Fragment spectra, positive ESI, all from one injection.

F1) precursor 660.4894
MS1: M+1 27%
LARGE at m/z 71.085 [C5H11+], 85.101 [C6H13+], 89.060 [C4H9O2+], 126.832, 133.086 [C6H13O3+], 177.112 [C8H17O4+], 560.495, 601.903, 643.462 [C32H67O12+ (loss of NH3)], 660.486 [C32H70NO12+ (precursor)].
Annotation: Tentatively CCCCCCCCCCOCCOCCOCCOCCOCCOCCOCCOCCOCCOCCOCCO or a related isomer (C32H66O12, [M+NH4]+). Class: Organooxygen compounds. Confidence 0.52. Eluted at 26.6 min. Energy setting: 23.
Candidates for C32H66O12 [M+NH4]+, with the chance of each: 0.44 CCCCCCCCCCOCCOCCOCCOCCOCCOCCOCCOCCOCCOCCOCCO; 0.56 none of these

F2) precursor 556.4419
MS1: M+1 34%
LARGE at m/z 65.958, 85.013, 89.060 [C4H9O2+], 133.086 [C6H13O3+], 177.112 [C8H17O4+], 231.962, 315.071, 371.227 [C16H35O9+], 373.267, 400.889.
Annotation: Tentatively Octaethylene glycol monododecyl ether, CCCCCCCCCCCCOCCOCCOCCOCCOCCOCCOCCOCCO or a related isomer (C28H58O9, [M+NH4]+). Class: Organooxygen compounds. Confidence 0.62. Eluted at 26.7 min. Energy setting: 23.
Candidates for C28H58O9 [M+NH4]+, with the chance of each: 0.62 Octaethylene glycol monododecyl ether, CCCCCCCCCCCCOCCOCCOCCOCCOCCOCCOCCOCCO; 0.38 none of these

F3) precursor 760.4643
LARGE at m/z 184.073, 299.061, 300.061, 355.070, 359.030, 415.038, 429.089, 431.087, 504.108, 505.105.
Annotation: Unknown. The spectrum may be mixed. Eluted at 26.6 min. Energy setting: 23.

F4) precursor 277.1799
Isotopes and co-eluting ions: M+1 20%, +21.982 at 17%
SMALL at m/z 201.127 [C14H17O+ (loss of C3H8O2)], 235.169 [C15H23O2+ (loss of C2H2O)].
LARGE at m/z 221.118 [C13H17O3+ (loss of C4H8)], 277.180 [C17H25O3+ (precursor)].
Annotation: Ion C17H25O3+, likely [M+H]+ of C17H24O3; structure open. Confidence 0.72. Eluted at 26.6 min. Energy setting: 23.

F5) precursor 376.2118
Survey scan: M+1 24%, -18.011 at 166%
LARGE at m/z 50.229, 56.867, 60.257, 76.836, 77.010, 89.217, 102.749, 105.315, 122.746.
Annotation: Tentative composition C21H30NO5+. Another ion of the same compound would help confirm this. Some main peaks are unassigned, so the spectrum may be mixed. Eluted at 26.6 min. Energy setting: 23.

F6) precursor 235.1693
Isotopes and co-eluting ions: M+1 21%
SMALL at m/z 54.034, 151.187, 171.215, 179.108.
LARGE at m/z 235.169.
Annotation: The ion is C15H23O2+. A better scan would help confirm this. Eluted at 26.6 min. Energy setting: 23.

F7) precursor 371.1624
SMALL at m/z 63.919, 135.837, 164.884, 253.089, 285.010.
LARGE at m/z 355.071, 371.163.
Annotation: Reads as siloxane background ion. A better scan would help confirm this. Confidence 0.93. The spectrum may be mixed. Eluted at 26.6 min. Energy setting: 23.

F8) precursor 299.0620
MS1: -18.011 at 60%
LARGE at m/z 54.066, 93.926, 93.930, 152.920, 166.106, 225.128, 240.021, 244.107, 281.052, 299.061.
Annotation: Tentative composition C20H12OP+. Possibly formed in the source. Some main peaks are unassigned, so the spectrum may be mixed. Eluted at 26.6 min. Energy setting: 23.

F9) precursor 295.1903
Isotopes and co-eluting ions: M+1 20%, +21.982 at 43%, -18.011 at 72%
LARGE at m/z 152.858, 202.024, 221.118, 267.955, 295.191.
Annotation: Tentative composition C17H27O4+. Eluted at 26.5 min. Energy setting: 23.

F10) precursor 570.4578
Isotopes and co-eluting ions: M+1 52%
LARGE at m/z 67.072, 89.060 [C4H9O2+], 96.925, 100.138, 133.086 [C6H13O3+], 177.112 [C8H17O4+], 306.104, 371.227 [C16H35O9+], 570.460 [C29H64NO9+ (precursor)].
Annotation: Ion C29H64NO9+, likely [M+NH4]+ of C29H60O9; structure open. Confidence 0.90. Eluted at 26.6 min. Energy setting: 23.
Candidates for C29H60O9 [M+NH4]+, with the chance of each: 0.23 CCCCCCCCCCCC(C)OCCOCCOCCOCCOCCOCCOCCOCCO; 0.06 CCCCCCCCCCCCCOCCOCCOCCOCCOCCOCCOCCOCCO; 0.03 CCCCCCC(CCCCCC)OCCOCCOCCOCCOCCOCCOCCOCCO (in silico); 0.68 none of these

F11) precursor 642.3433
LARGE at m/z 191.106 [C12H15O2+], 202.066 [C15H8N+], 202.089, 235.989, 306.983, 475.249 [C33H33NO2+•], 581.386.
Annotation: The ion is C39H48NO7+. Class: Benzene and substituted derivatives. A better scan would help confirm this. Confidence 0.95. Eluted at 26.6 min. Energy setting: 23.

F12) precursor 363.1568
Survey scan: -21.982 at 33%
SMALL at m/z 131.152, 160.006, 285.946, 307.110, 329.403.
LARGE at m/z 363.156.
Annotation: Tentative composition C21H24NaO4+. Another ion of the same compound would help confirm this. Eluted at 26.6 min. Energy setting: 23.

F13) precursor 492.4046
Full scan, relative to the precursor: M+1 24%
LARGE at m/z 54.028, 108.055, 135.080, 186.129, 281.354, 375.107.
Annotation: Tentative composition C30H54NO4+. A better scan would help confirm this. Some main peaks are unassigned, so the spectrum may be mixed. Eluted at 26.6 min. Energy setting: 23.

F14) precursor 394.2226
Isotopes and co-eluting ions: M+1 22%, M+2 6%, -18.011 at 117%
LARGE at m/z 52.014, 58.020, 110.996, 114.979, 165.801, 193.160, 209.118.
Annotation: Tentative composition C21H32NO6+. Another ion of the same compound would help confirm this. Eluted at 26.5 min. Energy setting: 23.

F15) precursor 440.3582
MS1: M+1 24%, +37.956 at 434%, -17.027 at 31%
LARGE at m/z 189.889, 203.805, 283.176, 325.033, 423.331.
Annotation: Tentative composition C22H50NO7+. Eluted at 26.7 min. Energy setting: 23.

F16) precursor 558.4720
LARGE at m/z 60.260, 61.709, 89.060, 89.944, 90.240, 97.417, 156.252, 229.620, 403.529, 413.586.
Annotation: Tentative composition C32H64NO6+. A better scan would help confirm this. Some main peaks are unassigned, so the spectrum may be mixed. The spectrum may be mixed. Eluted at 26.6 min. Energy setting: 23.

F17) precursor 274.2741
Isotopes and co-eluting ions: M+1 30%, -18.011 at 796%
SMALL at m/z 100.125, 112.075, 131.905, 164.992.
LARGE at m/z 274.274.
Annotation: Tentative composition C16H36NO2+. Eluted at 26.5 min. Energy setting: 23.

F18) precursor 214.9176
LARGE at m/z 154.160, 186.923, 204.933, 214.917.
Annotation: Reads as inorganic or metal-containing ion. A better scan would help confirm this. Confidence 0.78. Eluted at 26.5 min. Energy setting: 23.

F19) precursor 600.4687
LARGE at m/z 76.008, 115.030, 117.149, 133.086 [C6H13O3+], 140.032, 177.112 [C8H17O4+], 415.254 [C18H39O10+], 586.266.
Annotation: Tentatively Polidocanol, CCCCCCCCCCCCOCCOCCOCCOCCOCCOCCOCCOCCOCCO or a related isomer (C30H62O10, [M+NH4]+). Class: Organooxygen compounds. Confidence 0.65. Eluted at 26.7 min. Energy setting: 23.
Candidates for C30H62O10 [M+NH4]+, with the chance of each: 0.65 Polidocanol, CCCCCCCCCCCCOCCOCCOCCOCCOCCOCCOCCOCCOCCO; 0.06 CCCCCCCCCCCCC(O)COCCOCCOCCOCCOCCOCCOCCOCCO; 0.03 CCCCCCCCOCCOCCOCCOCCOCCOCCOCCOCCOCCOCCCC; 0.26 none of these

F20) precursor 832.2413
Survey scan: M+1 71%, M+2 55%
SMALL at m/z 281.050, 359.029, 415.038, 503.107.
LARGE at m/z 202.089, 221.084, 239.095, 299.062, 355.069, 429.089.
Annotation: Reads as siloxane background ion. Confidence 0.95. Eluted at 26.5 min. Energy setting: 23.

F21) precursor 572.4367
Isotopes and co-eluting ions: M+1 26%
LARGE at m/z 89.060 [C4H9O2+], 109.966, 133.086 [C6H13O3+], 177.112 [C8H17O4+], 221.138 [C10H21O5+], 371.307, 394.198, 415.254 [C18H39O10+], 436.514, 555.409 [C28H59O10+ (loss of NH3)].
Annotation: Tentatively CCCCCCCCCCOCCOCCOCCOCCOCCOCCOCCOCCOCCO or a related isomer (C28H58O10, [M+NH4]+). Confidence 0.51. Eluted at 26.6 min. Energy setting: 23.
Candidates for C28H58O10 [M+NH4]+, with the chance of each: 0.17 CCCCCCCCCCOCCOCCOCCOCCOCCOCCOCCOCCOCCO; 0.83 none of these

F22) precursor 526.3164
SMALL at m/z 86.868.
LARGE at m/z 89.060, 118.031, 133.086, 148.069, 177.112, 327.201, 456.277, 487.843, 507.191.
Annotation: No confident match or formula. The spectrum may be mixed. Eluted at 26.7 min. Energy setting: 23.

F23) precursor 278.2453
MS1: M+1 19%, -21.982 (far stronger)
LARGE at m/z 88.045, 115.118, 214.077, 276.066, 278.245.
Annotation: Tentative composition C16H33NNaO+. Another ion of the same compound would help confirm this. Eluted at 26.7 min. Energy setting: 23.

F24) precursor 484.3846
LARGE at m/z 55.955, 89.060 [C4H9O2+], 133.086 [C6H13O3+], 158.136, 177.112 [C8H17O4+], 327.201 [C14H31O8+], 467.358 [C24H51O8+ (loss of NH3)].
Annotation: Tentative composition C24H54NO8+. A better scan would help confirm this. Confidence 0.72. The spectrum may be mixed. Eluted at 26.6 min. Energy setting: 23.
Candidates for C24H50O8 [M+NH4]+, with the chance of each: 0.26 CCCCCCCCCCOCCOCCOCCOCCOCCOCCOCCO; 0.74 none of these

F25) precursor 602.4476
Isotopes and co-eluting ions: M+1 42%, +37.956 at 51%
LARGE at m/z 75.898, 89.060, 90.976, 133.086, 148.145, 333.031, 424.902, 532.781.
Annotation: Tentative composition C29H64NO11+. Some main peaks are unassigned, so the spectrum may be mixed. Eluted at 26.6 min. Energy setting: 23.

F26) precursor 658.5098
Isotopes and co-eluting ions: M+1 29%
LARGE at m/z 89.060 [C4H9O2+], 133.086 [C6H13O3+], 177.112 [C8H17O4+], 203.144 [C14H19O+], 258.910, 459.280 [C20H43O11+].
Annotation: Ion C33H72NO11+, likely [M+NH4]+ of C33H68O11; structure open. Class: Organooxygen compounds. Confidence 0.75. Eluted at 26.7 min. Energy setting: 23.
Candidates for C33H68O11 [M+NH4]+, with the chance of each: 0.20 C13-Alcohol-10-ethoxylate, CCCCCCCCCCCCCOCCOCCOCCOCCOCCOCCOCCOCCOCCOCCO; 0.20 CCCCCCCCCCCC(C)OCCOCCOCCOCCOCCOCCOCCOCCOCCOCCO; 0.05 CC(C)CCCCCCCCCCOCCOCCOCCOCCOCCOCCOCCOCCOCCOCCO; 0.55 none of these

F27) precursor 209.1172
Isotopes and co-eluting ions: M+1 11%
SMALL at m/z 149.023, 202.089.
LARGE at m/z 135.080 [C9H11O+ (loss of C3H6O2)], 209.117 [C12H17O3+ (precursor)].
Annotation: Ion C12H17O3+, likely [M+H]+ of C12H16O3; structure open. Confidence 0.73. Eluted at 26.5 min. Energy setting: 23.

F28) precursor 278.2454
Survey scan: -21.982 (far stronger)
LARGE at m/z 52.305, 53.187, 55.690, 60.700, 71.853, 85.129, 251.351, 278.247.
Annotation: The ion is C16H33NNaO+. Another ion of the same compound would help confirm this. Eluted at 26.5 min. Energy setting: 23.

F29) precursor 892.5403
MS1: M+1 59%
LARGE at m/z 105.070 [C8H9+], 110.846, 133.086, 145.992, 225.128 [C16H17O+], 243.306, 373.216 [C26H29O2+], 418.792, 670.433 [C39H60NO8+], 691.411.
Annotation: Tentative composition C48H78NO14+. A better scan would help confirm this. Confidence 0.72. Eluted at 26.6 min. Energy setting: 23.

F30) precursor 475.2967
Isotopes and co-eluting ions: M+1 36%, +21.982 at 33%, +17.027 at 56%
SMALL at m/z 80.945, 300.172.
LARGE at m/z 363.172 [C20H28O4P+], 419.234 [C24H36O4P+ (loss of C4H8)].
Annotation: [M+H]+ of C28H43O4P; best candidate, uncertain: bis(2,4-ditert-butylphenyl) hydrogen phosphate, CC(C)(C)c1ccc(OP(=O)(O)Oc2ccc(C(C)(C)C)cc2C(C)(C)C)c(C(C)(C)C)c1. Class: Organic phosphoric acids and derivatives. A better scan would help confirm this. Confidence 0.53. Eluted at 26.7 min. Energy setting: 23.
Candidates for C28H43O4P [M+H]+, with the chance of each: 0.53 bis(2,4-ditert-butylphenyl) hydrogen phosphate, CC(C)(C)c1ccc(OP(=O)(O)Oc2ccc(C(C)(C)C)cc2C(C)(C)C)c(C(C)(C)C)c1; 0.47 none of these

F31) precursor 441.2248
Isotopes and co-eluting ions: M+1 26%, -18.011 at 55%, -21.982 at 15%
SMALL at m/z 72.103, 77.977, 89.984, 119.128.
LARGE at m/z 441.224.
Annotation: Tentative composition C24H34NaO6+. Another ion of the same compound would help confirm this. Eluted at 26.5 min. Energy setting: 23.

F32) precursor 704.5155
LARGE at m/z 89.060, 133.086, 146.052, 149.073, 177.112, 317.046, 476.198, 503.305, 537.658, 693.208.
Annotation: Ion C34H74NO13+, likely [M+NH4]+ of C34H70O13; structure open. Eluted at 26.6 min. Energy setting: 23.

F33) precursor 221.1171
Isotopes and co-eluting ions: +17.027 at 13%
SMALL at m/z 90.977, 165.055 [C9H9O3+ (loss of C4H8)], 173.020, 193.122 [C12H17O2+ (loss of CO)].
LARGE at m/z 221.117 [C13H17O3+ (precursor)].
Annotation: The ion is C13H17O3+. Confidence 0.93. Eluted at 26.6 min. Energy setting: 23.
Candidates for C13H16O3 [M+H]+, with the chance of each: 0.10 6,6,8-trimethyl-7,8-dihydro-[1,3]dioxolo[4,5-g]chromene, CC1CC(C)(C)Oc2cc3c(cc21)OCO3; 0.04 COC(=O)c1ccc(O)c(CC=C(C)C)c1; 0.03 Cc1c(C=O)c(O)cc2c1CCC(C)(C)O2; 0.83 none of these

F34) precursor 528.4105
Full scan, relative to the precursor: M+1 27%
LARGE at m/z 61.900, 89.060 [C4H9O2+], 104.960, 133.086 [C6H13O3+], 177.112 [C8H17O4+], 371.226 [C16H35O9+], 409.966, 459.132, 511.383 [C26H55O9+ (loss of NH3)].
Annotation: Tentatively CCCCCCCCCCOCCOCCOCCOCCOCCOCCOCCOCCO or a related isomer (C26H54O9, [M+NH4]+). Class: Organooxygen compounds. Confidence 0.52. Eluted at 26.7 min. Energy setting: 23.
Candidates for C26H54O9 [M+NH4]+, with the chance of each: 0.34 CCCCCCCCCCOCCOCCOCCOCCOCCOCCOCCOCCO; 0.04 CC(C)CCCCCCCOCCOCCOCCOCCOCCOCCOCCOCCO; 0.62 none of these

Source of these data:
Species: Homo sapiens
Instrument: Thermo Orbitrap Exploris 240
Study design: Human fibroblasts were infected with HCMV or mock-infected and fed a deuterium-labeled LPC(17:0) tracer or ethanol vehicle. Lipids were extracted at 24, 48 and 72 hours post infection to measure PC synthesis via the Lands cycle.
Sample: strain: HFF-hTERT fibroblasts; time: 72 hours post infection; material: cultured fibroblast cells; treatment: HCMV infection (TB40/E-GFP)
Study: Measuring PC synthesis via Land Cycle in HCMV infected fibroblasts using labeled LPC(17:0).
